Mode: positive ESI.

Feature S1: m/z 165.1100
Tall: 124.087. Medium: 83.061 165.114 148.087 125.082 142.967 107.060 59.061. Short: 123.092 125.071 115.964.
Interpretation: No formula scored well. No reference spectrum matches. Observed at 8.5 min.

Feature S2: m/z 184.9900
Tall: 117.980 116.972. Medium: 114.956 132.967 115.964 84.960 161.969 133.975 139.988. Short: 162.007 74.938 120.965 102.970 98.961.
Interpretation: Reads as inorganic or metal-containing ion. Estimated probability 0.80. Observed at 7.3 min.

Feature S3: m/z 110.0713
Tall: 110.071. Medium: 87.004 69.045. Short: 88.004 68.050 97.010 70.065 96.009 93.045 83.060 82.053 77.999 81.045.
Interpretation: Ion formula probably C5H8N3+. This spectrum alone may not be enough to confirm it. Observed at 9.2 min.

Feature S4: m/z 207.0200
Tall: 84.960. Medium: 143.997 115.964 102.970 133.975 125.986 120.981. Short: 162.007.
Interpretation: Reads as inorganic or metal-containing ion. Estimated probability 0.80. Observed at 6.6 min.

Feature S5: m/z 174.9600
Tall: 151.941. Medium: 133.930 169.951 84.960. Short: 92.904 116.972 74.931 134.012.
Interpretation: Reads as inorganic or metal-containing ion. Estimated probability 0.80. Observed at 7.0 min.

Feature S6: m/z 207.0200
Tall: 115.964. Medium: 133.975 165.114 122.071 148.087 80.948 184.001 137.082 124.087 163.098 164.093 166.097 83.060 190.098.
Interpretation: No formula scored well. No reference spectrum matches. Observed at 9.2 min.

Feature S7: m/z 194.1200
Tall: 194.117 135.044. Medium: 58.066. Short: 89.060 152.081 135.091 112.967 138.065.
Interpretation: Ion C11H16NO2+, likely [M+H]+ of C11H15NO2; structure open. Estimated probability 0.88. Observed at 8.6 min.
Assigned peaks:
194.117 C11H16NO2+ (precursor)
135.044 C8H7O2+ loss of C3H9N
58.066 C3H8N+

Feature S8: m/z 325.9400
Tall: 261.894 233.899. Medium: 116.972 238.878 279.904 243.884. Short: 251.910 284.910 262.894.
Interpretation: Reads as inorganic or metal-containing ion. Estimated probability 0.80. Observed at 7.7 min.

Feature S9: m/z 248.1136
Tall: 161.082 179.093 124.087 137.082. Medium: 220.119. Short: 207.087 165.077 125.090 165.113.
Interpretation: Ion formula probably C11H14N5O2+. Estimated probability 0.61. Observed at 9.5 min.
Assigned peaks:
220.119 C10H14N5O+ loss of CO
179.093 C8H11N4O+ loss of C3H3NO
165.113 C8H13N4+ loss of C3HNO2
165.077 C7H9N4O+ loss of C4H5NO
161.082 C8H9N4+ loss of C3H5NO2
137.082 C6H9N4+
124.087 C6H10N3+

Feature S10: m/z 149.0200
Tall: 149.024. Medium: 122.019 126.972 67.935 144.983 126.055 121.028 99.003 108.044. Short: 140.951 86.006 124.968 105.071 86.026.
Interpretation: Reads as inorganic or metal-containing ion. Estimated probability 0.80. Observed at 5.8 min.

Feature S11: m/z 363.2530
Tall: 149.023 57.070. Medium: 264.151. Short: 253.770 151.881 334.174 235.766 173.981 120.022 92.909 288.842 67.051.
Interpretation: [M+H]+ of C22H34O4; a weak lead is Diheptyl phthalate, CCCCCCCOC(=O)c1ccccc1C(=O)OCCCCCCC or something close to it. Class: Benzene and substituted derivatives. Estimated probability 0.53. Observed at 8.4 min.
Assigned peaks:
149.023 C8H5O3+
57.070 C4H9+
Chance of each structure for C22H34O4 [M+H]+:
Diisoheptyl phthalate, CC(C)CCCCOC(=O)c1ccccc1C(=O)OCCCCC(C)C: 0.17
Diheptyl phthalate, CCCCCCCOC(=O)c1ccccc1C(=O)OCCCCCCC: 0.17
other: 0.66

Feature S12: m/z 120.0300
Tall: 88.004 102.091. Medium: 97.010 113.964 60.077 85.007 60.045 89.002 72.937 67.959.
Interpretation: Losses from the precursor: CH4O to 88.004. No formula scored well. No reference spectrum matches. Observed at 7.9 min.

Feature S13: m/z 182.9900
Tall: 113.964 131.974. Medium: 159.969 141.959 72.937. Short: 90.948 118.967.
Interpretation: Reads as inorganic or metal-containing ion. Estimated probability 0.80. Observed at 5.8 min.

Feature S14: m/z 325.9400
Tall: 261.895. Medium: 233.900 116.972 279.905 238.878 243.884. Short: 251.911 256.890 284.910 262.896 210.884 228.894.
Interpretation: Reads as inorganic or metal-containing ion. Estimated probability 0.80. Observed at 8.7 min.

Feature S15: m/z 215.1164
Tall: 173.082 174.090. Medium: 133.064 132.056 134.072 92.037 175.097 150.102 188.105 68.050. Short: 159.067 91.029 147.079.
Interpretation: Losses from the precursor: HCN to 188.105. No formula scored well. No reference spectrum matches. Observed at 9.7 min.

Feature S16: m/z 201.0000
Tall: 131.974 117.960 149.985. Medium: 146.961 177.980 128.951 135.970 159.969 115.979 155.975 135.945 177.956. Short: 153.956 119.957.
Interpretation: Reads as inorganic or metal-containing ion. Estimated probability 0.80. Observed at 7.2 min.

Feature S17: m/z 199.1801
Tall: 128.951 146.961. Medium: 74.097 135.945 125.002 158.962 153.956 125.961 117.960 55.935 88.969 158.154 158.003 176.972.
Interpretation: Ion formula probably C11H23N2O+. This spectrum alone may not be enough to confirm it. Some main peaks are unassigned, so the spectrum may be mixed. Observed at 6.0 min.

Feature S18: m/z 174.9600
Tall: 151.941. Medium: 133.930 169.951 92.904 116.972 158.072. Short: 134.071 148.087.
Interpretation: No formula scored well. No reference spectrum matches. Observed at 8.7 min.

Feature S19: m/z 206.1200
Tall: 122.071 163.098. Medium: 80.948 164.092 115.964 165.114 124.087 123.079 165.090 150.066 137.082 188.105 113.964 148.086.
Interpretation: No formula scored well. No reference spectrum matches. Observed at 9.4 min.

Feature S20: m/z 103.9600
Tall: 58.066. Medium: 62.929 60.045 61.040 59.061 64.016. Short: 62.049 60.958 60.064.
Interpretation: No formula scored well. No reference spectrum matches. Observed at 8.5 min.

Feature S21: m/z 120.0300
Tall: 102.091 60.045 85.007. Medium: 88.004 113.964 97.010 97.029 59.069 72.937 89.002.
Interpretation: Losses from the precursor: CH4O to 88.004. No formula scored well. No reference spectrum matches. Observed at 7.4 min.

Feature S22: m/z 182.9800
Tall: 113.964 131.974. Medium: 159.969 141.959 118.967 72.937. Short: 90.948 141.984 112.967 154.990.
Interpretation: Reads as inorganic or metal-containing ion. Estimated probability 0.80. Observed at 6.3 min.

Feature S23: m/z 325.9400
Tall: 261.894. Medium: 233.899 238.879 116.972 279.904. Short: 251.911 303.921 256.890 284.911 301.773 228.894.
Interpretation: Reads as inorganic or metal-containing ion. Estimated probability 0.80. Observed at 7.2 min.

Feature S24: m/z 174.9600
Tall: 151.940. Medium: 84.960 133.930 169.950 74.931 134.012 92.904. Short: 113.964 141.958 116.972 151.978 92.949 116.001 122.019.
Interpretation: Reads as inorganic or metal-containing ion. Estimated probability 0.80. Observed at 6.4 min.

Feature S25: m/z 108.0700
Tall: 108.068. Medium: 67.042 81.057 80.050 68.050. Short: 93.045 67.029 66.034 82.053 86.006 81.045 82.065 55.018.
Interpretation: No formula scored well. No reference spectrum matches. Observed at 9.2 min.

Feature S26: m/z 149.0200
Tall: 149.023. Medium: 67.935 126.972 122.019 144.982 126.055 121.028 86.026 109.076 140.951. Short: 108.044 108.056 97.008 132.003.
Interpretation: Reads as inorganic or metal-containing ion. Estimated probability 0.80. Observed at 6.3 min.

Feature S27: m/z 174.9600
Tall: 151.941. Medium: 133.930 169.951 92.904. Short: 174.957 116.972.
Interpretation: Reads as inorganic or metal-containing ion. Estimated probability 0.80. Observed at 7.6 min.

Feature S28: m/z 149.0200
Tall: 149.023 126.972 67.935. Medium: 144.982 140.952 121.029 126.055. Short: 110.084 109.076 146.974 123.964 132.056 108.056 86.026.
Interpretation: Reads as inorganic or metal-containing ion. Estimated probability 0.80. Observed at 6.8 min.

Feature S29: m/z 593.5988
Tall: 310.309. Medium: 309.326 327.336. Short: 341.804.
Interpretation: Ion formula probably C38H77N2O2+. This spectrum alone may not be enough to confirm it. Observed at 9.8 min.

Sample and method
MS platform: Q Exactive
Study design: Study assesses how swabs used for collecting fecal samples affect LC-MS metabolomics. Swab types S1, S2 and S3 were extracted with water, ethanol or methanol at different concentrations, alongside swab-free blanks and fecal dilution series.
Run details: method: C18 RP-UHPLC Q Exactive positive; run type: blank
Title: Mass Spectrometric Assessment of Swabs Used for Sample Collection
